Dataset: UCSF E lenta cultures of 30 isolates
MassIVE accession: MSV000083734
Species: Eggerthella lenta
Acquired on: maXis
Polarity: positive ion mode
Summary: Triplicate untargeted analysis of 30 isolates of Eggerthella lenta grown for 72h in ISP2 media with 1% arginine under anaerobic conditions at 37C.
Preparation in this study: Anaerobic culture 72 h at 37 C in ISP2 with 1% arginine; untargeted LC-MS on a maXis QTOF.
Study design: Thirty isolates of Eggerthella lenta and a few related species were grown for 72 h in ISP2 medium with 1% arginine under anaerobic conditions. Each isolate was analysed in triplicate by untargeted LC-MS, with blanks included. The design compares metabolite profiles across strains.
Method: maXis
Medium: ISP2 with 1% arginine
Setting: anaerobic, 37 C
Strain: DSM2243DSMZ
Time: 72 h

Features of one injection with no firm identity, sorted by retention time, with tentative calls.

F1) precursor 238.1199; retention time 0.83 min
{195.1154, 100}, {238.1209, 44} [precursor], {220.1089, 34} [C11H14N3O2+ loss of H2O], {125.0720, 32} [C6H9N2O+], {86.0971, 32} [C5H12N+], {84.0804, 28} [C5H10N+], {120.0812, 26} [C8H10N+], {167.1191, 21} [C9H15N2O+ loss of C2HNO2],
{98.0605, 21} [C5H8NO+], {129.1040, 19}, {157.1097, 17}, {196.1154, 15}, {110.0726, 13}, {130.0663, 12} [C9H8N+], {112.0872, 10} [C5H10N3+], {227.1135, 10},
{115.0877, 8} [C5H11N2O+], {132.0824, 6}, {173.1305, 6}, {127.0905, 6}, {138.1283, 6} [C9H16N+ loss of C2N2O3], {113.0714, 6} [C5H9N2O+], {228.1444, 5}, {141.1049, 5},
{225.1768, 5}, {154.0734, 5}, {130.1058, 5}, {149.0965, 5} [C10H13O+ loss of CH3N3O2]
ID: Ion formula probably C11H16N3O3+. This scan alone may not settle the call.

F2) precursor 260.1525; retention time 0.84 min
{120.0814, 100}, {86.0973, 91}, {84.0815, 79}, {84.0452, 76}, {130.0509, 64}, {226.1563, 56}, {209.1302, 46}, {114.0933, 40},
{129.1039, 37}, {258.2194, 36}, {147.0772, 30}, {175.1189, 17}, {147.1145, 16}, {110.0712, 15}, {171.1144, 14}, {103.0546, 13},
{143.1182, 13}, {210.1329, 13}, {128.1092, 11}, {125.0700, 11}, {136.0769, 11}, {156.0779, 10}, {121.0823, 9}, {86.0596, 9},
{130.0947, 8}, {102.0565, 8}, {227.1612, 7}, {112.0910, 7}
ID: Neutral losses: C5H8O4 to 128.1092, C6H10O4 to 114.0933. Small ions: 110.0712 C5H8N3+, 86.0973 C5H12N+, 86.0596 C4H8NO+, 84.0815 C5H10N+, 84.0452 C4H6NO+.

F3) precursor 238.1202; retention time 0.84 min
{195.1135, 100} [C10H15N2O2+ loss of HNCO], {84.0811, 41} [C5H10N+], {238.1212, 37} [precursor], {86.0966, 35} [C5H12N+], {120.0809, 23} [C8H10N+], {220.1109, 23}, {129.1044, 20}, {125.0716, 17} [C6H9N2O+],
{110.0725, 15}, {157.1117, 13}, {98.0603, 12} [C5H8NO+], {112.0866, 11} [C5H10N3+], {167.1181, 11} [C9H15N2O+ loss of C2HNO2], {175.1191, 10}, {143.1190, 10}, {196.1189, 9},
{227.1184, 9}, {147.1171, 8}, {221.1129, 7}, {130.0681, 6}, {173.1284, 6}, {203.1072, 6}, {210.1275, 6}, {132.0811, 6} [C9H10N+],
{156.0784, 6}, {146.0617, 6}, {122.0993, 6}, {130.0843, 5}
ID: Ion formula probably C11H16N3O3+. This scan alone may not settle the call.

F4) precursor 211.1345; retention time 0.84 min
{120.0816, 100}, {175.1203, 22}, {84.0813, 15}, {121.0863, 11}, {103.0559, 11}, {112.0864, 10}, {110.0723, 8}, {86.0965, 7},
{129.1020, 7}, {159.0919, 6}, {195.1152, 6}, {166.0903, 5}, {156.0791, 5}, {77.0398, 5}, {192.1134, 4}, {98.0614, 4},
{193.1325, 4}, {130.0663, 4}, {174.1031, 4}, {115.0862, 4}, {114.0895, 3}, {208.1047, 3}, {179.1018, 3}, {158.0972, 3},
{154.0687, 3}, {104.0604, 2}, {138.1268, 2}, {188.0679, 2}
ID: Unassigned.

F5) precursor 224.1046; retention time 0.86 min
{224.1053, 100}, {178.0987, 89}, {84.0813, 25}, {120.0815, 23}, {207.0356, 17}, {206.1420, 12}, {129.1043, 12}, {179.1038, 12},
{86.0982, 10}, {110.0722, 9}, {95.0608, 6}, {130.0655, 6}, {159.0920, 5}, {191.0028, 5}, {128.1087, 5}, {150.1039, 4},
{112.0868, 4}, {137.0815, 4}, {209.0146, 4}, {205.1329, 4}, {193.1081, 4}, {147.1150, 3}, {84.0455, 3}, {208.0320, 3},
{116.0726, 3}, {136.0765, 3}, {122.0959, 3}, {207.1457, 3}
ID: Neutral losses: CH2O2 to 178.0987. Small ions: 159.0920 C10H11N2+, 130.0655 C9H8N+, 120.0815 C8H10N+, 95.0608 C5H7N2+, 84.0813 C5H10N+. Tentative formulas, best first: C10H14N3O3+, score 0.48.

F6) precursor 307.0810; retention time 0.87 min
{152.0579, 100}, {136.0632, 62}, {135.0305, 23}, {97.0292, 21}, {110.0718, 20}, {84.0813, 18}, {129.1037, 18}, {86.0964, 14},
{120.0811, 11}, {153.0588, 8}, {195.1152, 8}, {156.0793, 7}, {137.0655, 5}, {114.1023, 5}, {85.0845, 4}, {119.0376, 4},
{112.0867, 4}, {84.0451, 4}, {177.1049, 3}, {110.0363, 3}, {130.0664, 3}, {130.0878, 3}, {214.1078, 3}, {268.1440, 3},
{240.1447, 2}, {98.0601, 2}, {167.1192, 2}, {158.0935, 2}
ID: Small ions: 120.0811 C8H10N+, 97.0292 C5H5O2+, 86.0964 C5H12N+, 84.0813 C5H10N+. Tentative formulas, best first: C9H16N4O6P+, score 0.08.

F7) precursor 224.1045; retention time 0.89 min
{178.0987, 100} [C9H12N3O+ loss of CH2O2], {224.1048, 92} [precursor], {120.0819, 17} [C8H10N+], {84.0818, 12} [C5H10N+], {206.1412, 12}, {207.0343, 11}, {150.1038, 10}, {179.1024, 7},
{86.0967, 7}, {122.0977, 7} [C8H12N+], {191.0025, 5}, {209.0116, 5}, {128.1090, 4}, {129.1024, 4}, {110.0721, 3}, {132.0801, 3},
{95.0620, 2}, {181.1459, 2}, {137.0808, 2}, {136.0811, 2}, {123.0975, 2}, {98.0576, 2}, {80.0496, 2}, {121.0773, 2},
{188.0763, 2}, {133.0774, 2}, {173.1310, 2}, {91.0585, 2}
ID: Likely formula C10H13N3O3 ([M+H]+, ion C10H14N3O3+).
Chance of each structure for C10H13N3O3 [M+H]+: 0.15 2-(but-2-enoylamino)-3-(1H-imidazol-5-yl)propanoic acid, CC=CC(=O)NC(Cc1cnc[nH]1)C(=O)O (in silico) | 0.04 C=C(C)C(=O)NC(Cc1cnc[nH]1)C(=O)O | 0.81 none of these

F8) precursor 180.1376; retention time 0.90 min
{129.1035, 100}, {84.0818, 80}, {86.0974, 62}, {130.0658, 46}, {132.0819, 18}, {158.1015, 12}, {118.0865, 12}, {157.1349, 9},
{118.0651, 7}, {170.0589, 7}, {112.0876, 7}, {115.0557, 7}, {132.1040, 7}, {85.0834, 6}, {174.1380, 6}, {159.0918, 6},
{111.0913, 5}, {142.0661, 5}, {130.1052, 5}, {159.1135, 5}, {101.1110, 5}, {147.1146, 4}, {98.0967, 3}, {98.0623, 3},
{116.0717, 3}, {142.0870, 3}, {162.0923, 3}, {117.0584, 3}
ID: Small ions: 111.0913 C6H11N2+, 86.0974 C5H12N+, 84.0818 C5H10N+.

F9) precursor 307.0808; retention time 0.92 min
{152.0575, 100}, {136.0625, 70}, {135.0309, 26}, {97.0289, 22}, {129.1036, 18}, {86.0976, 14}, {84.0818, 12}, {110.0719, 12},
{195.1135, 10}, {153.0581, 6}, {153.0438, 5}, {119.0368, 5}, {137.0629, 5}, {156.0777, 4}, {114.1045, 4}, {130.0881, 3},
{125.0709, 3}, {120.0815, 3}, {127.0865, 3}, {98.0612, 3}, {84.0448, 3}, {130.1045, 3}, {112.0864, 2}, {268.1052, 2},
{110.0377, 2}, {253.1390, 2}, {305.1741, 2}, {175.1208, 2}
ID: Small ions: 97.0289 C5H5O2+, 84.0818 C5H10N+.

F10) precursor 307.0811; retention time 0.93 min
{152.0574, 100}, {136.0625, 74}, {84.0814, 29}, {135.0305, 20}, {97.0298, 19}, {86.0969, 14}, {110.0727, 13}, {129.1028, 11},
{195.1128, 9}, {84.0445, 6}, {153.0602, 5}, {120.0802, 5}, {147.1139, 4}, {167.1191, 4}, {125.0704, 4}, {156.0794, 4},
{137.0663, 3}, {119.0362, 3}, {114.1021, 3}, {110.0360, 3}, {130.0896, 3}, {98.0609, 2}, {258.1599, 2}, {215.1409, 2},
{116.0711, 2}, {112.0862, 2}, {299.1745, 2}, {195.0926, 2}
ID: Small ions: 129.1028 C6H13N2O+, 120.0802 C8H10N+, 86.0969 C5H12N+, 84.0814 C5H10N+, 84.0445 C4H6NO+.

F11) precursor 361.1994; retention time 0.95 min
{361.1994, 100} [precursor], {129.1032, 68} [C6H13N2O+], {84.0819, 40} [C5H10N+], {86.0966, 31} [C5H12N+], {359.2656, 27}, {199.1819, 20}, {175.1213, 17}, {344.1741, 13} [C17H22N5O3+ loss of NH3],
{112.0873, 12} [C5H10N3+], {110.0724, 10}, {84.0448, 7} [C4H6NO+], {359.2108, 7}, {227.1759, 6}, {120.0842, 6}, {228.1716, 6} [C11H22N3O2+], {98.0602, 6} [C5H8NO+],
{116.0708, 6} [C5H10NO2+], {133.0615, 5} [C4H9N2O3+], {136.0653, 5}, {159.0909, 5}, {183.1509, 5}, {130.1042, 5}, {243.1365, 4} [C12H15N6+], {101.1090, 4},
{246.1464, 4}, {146.0603, 4} [C9H8NO+], {147.1152, 4}, {188.0675, 4}
ID: Ion formula probably C17H25N6O3+.
Chance of each structure for C17H24N6O3 [M+H]+: 0.43 N=C(N)NCCCC(N)C(=O)NC(Cc1c[nH]c2ccccc12)C(=O)O | 0.57 none of these

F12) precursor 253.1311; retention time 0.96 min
{253.1316, 100} [precursor], {238.1199, 28}, {120.0820, 27} [C8H10N+], {86.0973, 25} [C5H12N+], {195.1143, 25} [C10H15N2O2+ loss of CH2N2O], {84.0816, 24} [C5H10N+], {166.0880, 23}, {122.0974, 20} [C8H12N+],
{110.0717, 12} [C5H8N3+], {129.1056, 9}, {136.0761, 8} [C8H10NO+], {80.0500, 8} [C5H6N+], {236.1059, 8}, {108.0441, 7} [C6H6NO+], {125.0707, 6} [C6H9N2O+], {156.0789, 6},
{164.1203, 5}, {98.0607, 5} [C5H8NO+], {147.0935, 5}, {132.1041, 5}, {190.1008, 5}, {234.1462, 4}, {162.0547, 4} [C9H8NO2+ loss of C2H9N3O], {235.1170, 4},
{84.0451, 4} [C4H6NO+], {147.1118, 4}, {112.0865, 4} [C5H10N3+], {150.0884, 4} [C4H12N3O3+]
ID: Likely formula C11H16N4O3 ([M+H]+, ion C11H17N4O3+). This scan alone may not settle the call.

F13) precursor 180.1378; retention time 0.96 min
{129.1031, 100}, {86.0969, 78} [C5H12N+ loss of C6H6O], {84.0815, 71} [C5H10N+ loss of C6H8O], {130.0663, 18}, {132.1021, 13}, {158.1015, 9}, {130.1039, 7}, {132.0831, 5},
{112.0867, 4}, {174.1354, 4}, {153.1372, 4}, {115.0555, 4}, {87.0989, 4}, {97.0771, 3}, {170.0616, 3}, {123.0878, 3},
{158.0255, 3}, {138.1266, 3}, {131.0695, 3}, {146.0669, 3}, {121.0662, 2}, {125.0726, 2}, {161.1119, 2}, {120.0547, 2},
{145.0749, 2}, {178.1254, 2}, {157.1103, 2}, {101.1099, 2}
ID: Ion formula probably C11H18NO+. This spectrum alone may not be enough to confirm it.

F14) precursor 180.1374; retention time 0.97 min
{86.0972, 100} [C5H12N+ loss of C6H6O], {129.1034, 89}, {84.0812, 58} [C5H10N+ loss of C6H8O], {132.1032, 20}, {130.0667, 7}, {87.1013, 6}, {130.1054, 5}, {101.1064, 5},
{85.0855, 4}, {158.1034, 4}, {132.0826, 3}, {147.1146, 3}, {138.1306, 3}, {153.1391, 3}, {156.1160, 2}, {110.0724, 2},
{115.0558, 2}, {112.0886, 2}, {157.1096, 2}, {123.0787, 2}, {144.0844, 2}, {93.0741, 2}, {118.0638, 2}, {120.0804, 1},
{81.0714, 1}, {170.0607, 1}, {82.0665, 1}, {171.1310, 1}
ID: Ion formula probably C11H18NO+. This spectrum alone may not be enough to confirm it.

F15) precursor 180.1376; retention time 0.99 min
{129.1029, 100}, {86.0971, 89} [C5H12N+ loss of C6H6O], {84.0812, 62} [C5H10N+ loss of C6H8O], {132.1023, 16}, {130.1061, 6}, {112.0860, 4}, {101.1090, 4}, {132.0820, 4},
{87.1006, 3}, {85.0858, 3}, {138.1287, 3}, {123.0826, 2}, {123.0437, 2}, {111.0931, 2}, {82.0660, 2}, {131.0693, 2},
{99.0967, 1}, {161.1093, 1}, {101.0919, 1}, {156.1313, 1}, {116.0719, 1}, {100.0702, 1}, {115.0539, 1}, {150.0685, 1},
{136.0961, 1}, {167.1552, 1}, {142.0712, 1}, {157.1334, 1}
ID: Ion formula probably C11H18NO+. This spectrum alone may not be enough to confirm it.

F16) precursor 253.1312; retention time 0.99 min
{253.1318, 100} [precursor], {120.0815, 22} [C8H10N+], {84.0813, 21} [C5H10N+], {86.0975, 20} [C5H12N+], {166.0868, 17} [C9H12NO2+ loss of C2H5N3O], {122.0973, 16} [C8H12N+], {236.1029, 12} [C11H14N3O3+ loss of NH3], {129.1024, 9} [C6H13N2O+],
{108.0461, 9}, {80.0510, 9}, {110.0718, 8} [C5H8N3+], {165.1038, 8}, {195.1126, 8} [C10H15N2O2+ loss of CH2N2O], {208.1084, 7} [C10H14N3O2+ loss of CH3NO], {112.0878, 7} [C5H10N3+], {225.1373, 6},
{121.0843, 5}, {238.1193, 4}, {192.1143, 4} [C10H14N3O+ loss of CH3NO2], {235.1209, 4} [C11H15N4O2+ loss of H2O], {116.0712, 4} [C5H10NO2+], {156.0756, 3}, {194.0816, 3} [C10H12NO3+ loss of CH5N3], {132.0817, 3} [C9H10N+],
{81.0340, 3} [C5H5O+], {193.0979, 3} [C10H13N2O2+ loss of CH4N2O], {123.0962, 3}, {181.1448, 3} [C9H17N4+ loss of C2O3]
ID: Likely formula C11H16N4O3 ([M+H]+, ion C11H17N4O3+). This scan alone may not settle the call.

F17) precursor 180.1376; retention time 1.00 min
{129.1032, 100}, {86.0970, 94} [C5H12N+ loss of C6H6O], {84.0813, 59} [C5H10N+ loss of C6H8O], {132.1032, 22}, {130.1056, 8}, {101.1068, 7}, {87.1011, 6}, {85.0852, 3},
{150.0664, 2}, {133.1058, 2}, {123.0408, 2}, {138.1293, 2}, {162.0937, 2}, {158.0988, 2}, {147.1143, 2}, {111.0925, 2},
{116.0741, 1}, {153.1396, 1}, {127.0891, 1}, {161.1071, 1}, {180.1369, 1} [precursor], {132.0816, 1}, {139.1291, 1}, {112.0839, 1},
{131.1111, 1}, {168.0763, 1}, {167.1564, 1}, {110.0682, 1}
ID: Ion formula probably C11H18NO+. This spectrum alone may not be enough to confirm it.

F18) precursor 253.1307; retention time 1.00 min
{253.1309, 100} [precursor], {86.0974, 37} [C5H12N+], {84.0811, 29} [C5H10N+], {120.0817, 25} [C8H10N+], {129.1027, 16} [C6H13N2O+], {122.0975, 14} [C8H12N+], {166.0871, 14} [C9H12NO2+ loss of C2H5N3O], {110.0724, 13} [C5H8N3+],
{80.0507, 8}, {165.1040, 7}, {236.1050, 7}, {112.0860, 6}, {156.0756, 5}, {167.0924, 5}, {132.0829, 5}, {102.0544, 5} [C4H8NO2+],
{130.0659, 5} [C9H8N+], {175.1192, 5}, {136.0741, 5} [C6H8N4+•], {195.1123, 5} [C10H15N2O2+ loss of CH2N2O], {208.1080, 5} [C10H14N3O2+ loss of CH3NO], {186.1236, 4} [C8H16N3O2+ loss of C3HNO], {96.0453, 4} [C5H6NO+], {149.1110, 4},
{117.0608, 4}, {108.0477, 4}, {147.0877, 4} [C4H11N4O2+], {113.0736, 4}
ID: Likely formula C11H16N4O3 ([M+H]+, ion C11H17N4O3+).

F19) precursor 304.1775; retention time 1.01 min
{129.1028, 100}, {84.0812, 99}, {86.0966, 65}, {110.0722, 55}, {195.0883, 35}, {122.0717, 26}, {178.0621, 20}, {302.1875, 16},
{167.0921, 15} [C6H15O5+], {156.0778, 13}, {114.0999, 12}, {269.8333, 11}, {189.1225, 11}, {136.0759, 11}, {228.1710, 11}, {84.0439, 10},
{130.0641, 9}, {76.0406, 9}, {173.1084, 9}, {285.1691, 9}, {85.0835, 8}, {150.0675, 8}, {130.1118, 8}, {120.0859, 8},
{127.0375, 8}, {112.0875, 8}, {235.0869, 8}, {132.1029, 7}
ID: Ion formula probably C14H26NO6+. This spectrum alone may not be enough to confirm it.
